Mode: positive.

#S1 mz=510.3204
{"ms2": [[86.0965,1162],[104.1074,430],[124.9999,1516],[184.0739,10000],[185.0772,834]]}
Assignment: Tentatively the lipid PC 16:0 (C24H48NO8P, [M+H]+). Confidence 1.00. Observed at 13.1 min.
Peak formulas, by exact mass: 86.0965 C5H12N+ | 104.1074 C5H14NO+ | 124.9999 C2H6O4P+ | 184.0739 C5H15NO4P+

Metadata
Organism: Pseudo-nitzschia multistriata
Acquired on: Bruker Daltonics maXis series
Preparation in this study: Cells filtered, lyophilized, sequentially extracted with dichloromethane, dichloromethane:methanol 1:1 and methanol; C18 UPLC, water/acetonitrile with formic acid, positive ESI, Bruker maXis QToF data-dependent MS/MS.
Sample: medium: artificial sea water; material: cell pellet endo-metabolites
Dataset: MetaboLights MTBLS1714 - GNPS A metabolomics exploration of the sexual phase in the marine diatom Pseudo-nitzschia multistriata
